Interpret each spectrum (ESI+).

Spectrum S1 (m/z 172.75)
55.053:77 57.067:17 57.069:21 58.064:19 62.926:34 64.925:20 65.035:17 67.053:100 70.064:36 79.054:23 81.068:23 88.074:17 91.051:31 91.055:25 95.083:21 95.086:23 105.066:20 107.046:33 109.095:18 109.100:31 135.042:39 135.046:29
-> No annotation. tR 728 s.

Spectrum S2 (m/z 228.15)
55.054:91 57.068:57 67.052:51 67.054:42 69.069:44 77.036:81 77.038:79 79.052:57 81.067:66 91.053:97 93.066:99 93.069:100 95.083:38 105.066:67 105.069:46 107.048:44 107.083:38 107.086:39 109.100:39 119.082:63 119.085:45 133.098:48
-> Small ions: 119.085 C9H11+, 107.086 C8H11+, 77.038 C6H5+, 69.069 C5H9+, 67.054 C5H7+. tR 728 s.

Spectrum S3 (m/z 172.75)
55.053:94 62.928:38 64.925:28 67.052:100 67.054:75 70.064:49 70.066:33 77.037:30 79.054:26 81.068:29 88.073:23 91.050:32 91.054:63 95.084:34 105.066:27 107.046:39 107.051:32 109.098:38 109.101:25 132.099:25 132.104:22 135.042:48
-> No confident match or formula. tR 729 s.

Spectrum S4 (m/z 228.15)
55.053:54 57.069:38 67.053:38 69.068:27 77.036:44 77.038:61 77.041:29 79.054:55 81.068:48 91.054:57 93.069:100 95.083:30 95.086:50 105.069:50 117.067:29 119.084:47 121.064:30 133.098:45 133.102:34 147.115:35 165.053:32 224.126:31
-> Small ions: 133.102 C10H13+, 95.086 C7H11+, 91.054 C7H7+, 77.038 C6H5+, 57.069 C4H9+. tR 729 s.

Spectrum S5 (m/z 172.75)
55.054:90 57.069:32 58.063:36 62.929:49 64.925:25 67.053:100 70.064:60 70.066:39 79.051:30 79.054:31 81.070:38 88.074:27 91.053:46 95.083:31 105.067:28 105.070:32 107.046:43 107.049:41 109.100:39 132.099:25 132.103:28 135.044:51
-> Unassigned. tR 729 s.

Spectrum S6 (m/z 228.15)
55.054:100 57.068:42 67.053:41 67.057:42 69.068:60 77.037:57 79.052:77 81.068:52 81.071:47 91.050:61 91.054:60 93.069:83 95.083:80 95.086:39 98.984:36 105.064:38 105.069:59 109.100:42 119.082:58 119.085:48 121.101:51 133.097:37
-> Small ions: 119.085 C9H11+, 95.086 C7H11+, 91.054 C7H7+. tR 729 s.

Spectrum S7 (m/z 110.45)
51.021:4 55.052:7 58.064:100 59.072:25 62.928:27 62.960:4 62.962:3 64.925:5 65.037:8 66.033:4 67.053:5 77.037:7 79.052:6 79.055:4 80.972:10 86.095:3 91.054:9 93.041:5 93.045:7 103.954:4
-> Not annotated. tR 730 s.

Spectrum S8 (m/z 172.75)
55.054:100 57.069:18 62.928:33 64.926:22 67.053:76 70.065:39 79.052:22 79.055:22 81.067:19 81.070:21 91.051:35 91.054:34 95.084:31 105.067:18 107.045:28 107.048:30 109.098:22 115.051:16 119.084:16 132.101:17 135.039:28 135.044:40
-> Unknown. tR 730 s.

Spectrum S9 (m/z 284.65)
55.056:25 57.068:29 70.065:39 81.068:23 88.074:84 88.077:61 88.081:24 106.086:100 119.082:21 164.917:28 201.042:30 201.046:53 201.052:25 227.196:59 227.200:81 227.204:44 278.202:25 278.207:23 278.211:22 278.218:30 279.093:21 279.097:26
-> Unassigned. tR 730 s.

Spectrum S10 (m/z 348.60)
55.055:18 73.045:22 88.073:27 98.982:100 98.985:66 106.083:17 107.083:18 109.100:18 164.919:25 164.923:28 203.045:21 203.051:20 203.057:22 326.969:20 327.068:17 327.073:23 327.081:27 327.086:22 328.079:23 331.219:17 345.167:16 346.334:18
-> Small ions: 55.055 C4H7+. tR 730 s.

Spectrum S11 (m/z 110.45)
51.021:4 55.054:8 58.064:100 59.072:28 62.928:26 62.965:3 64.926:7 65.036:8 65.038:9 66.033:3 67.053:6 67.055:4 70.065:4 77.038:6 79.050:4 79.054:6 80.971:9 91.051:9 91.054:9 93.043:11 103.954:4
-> Unassigned. tR 731 s.

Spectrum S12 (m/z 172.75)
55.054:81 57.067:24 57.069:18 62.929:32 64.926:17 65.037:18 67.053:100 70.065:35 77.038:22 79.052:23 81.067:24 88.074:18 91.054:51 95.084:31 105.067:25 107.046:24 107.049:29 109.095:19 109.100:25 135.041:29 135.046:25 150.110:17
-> Unknown. tR 731 s.

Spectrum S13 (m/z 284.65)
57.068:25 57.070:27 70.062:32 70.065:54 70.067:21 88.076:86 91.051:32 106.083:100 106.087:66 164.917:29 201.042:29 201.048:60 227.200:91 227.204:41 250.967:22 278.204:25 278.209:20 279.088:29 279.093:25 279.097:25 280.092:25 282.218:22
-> No confident match or formula. tR 731 s.

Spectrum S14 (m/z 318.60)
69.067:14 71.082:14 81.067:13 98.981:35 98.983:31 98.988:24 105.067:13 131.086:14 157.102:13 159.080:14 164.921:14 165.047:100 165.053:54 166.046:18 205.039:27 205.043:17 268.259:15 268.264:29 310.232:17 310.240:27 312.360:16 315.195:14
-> Unassigned. tR 731 s.

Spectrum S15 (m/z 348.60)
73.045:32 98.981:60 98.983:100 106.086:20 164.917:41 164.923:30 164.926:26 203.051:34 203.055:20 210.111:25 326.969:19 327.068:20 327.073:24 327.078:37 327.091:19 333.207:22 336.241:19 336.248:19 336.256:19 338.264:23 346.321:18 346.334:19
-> No confident match or formula. tR 731 s.

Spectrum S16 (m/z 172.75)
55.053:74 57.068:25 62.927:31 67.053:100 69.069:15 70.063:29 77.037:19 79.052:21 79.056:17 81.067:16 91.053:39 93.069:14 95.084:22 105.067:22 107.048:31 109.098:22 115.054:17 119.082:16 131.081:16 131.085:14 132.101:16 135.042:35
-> No confident match or formula. tR 731 s.

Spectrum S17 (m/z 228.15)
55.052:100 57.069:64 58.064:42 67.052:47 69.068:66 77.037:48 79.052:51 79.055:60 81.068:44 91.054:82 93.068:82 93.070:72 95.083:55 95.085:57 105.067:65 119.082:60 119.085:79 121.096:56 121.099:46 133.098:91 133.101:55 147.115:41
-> Small ions: 133.101 C10H13+, 119.085 C9H11+, 95.085 C7H11+, 93.070 C7H9+, 91.054 C7H7+. tR 731 s.

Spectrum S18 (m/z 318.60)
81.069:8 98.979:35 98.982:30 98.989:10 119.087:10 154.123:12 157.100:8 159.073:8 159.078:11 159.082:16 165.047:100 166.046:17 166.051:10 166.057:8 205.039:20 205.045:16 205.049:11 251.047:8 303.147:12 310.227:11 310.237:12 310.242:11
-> Small ions: 81.069 C6H9+. tR 732 s.

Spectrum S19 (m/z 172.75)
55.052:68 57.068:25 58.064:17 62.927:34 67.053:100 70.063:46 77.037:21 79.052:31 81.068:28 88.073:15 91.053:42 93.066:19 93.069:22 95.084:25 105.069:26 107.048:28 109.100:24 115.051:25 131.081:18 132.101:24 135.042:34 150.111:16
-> No annotation. tR 732 s.

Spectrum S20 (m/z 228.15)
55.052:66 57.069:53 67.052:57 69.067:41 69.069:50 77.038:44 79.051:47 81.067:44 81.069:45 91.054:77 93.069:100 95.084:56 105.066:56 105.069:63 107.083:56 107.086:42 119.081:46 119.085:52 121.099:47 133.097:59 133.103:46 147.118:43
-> Small ions: 119.085 C9H11+, 107.086 C8H11+, 91.054 C7H7+, 81.069 C6H9+, 77.038 C6H5+. tR 732 s.

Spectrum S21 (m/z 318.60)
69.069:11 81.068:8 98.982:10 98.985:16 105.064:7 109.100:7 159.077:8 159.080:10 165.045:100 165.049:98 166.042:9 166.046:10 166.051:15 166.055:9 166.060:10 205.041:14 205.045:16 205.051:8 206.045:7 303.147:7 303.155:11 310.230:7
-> No confident match or formula. tR 732 s.

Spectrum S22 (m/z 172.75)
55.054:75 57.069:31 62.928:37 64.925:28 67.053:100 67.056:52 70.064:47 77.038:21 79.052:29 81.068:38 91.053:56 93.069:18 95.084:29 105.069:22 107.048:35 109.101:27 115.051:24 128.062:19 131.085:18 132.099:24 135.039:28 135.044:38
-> No confident match or formula. tR 733 s.

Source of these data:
Source given for the study: Water
This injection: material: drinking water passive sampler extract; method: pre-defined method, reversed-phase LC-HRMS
Tags: Network
MassIVE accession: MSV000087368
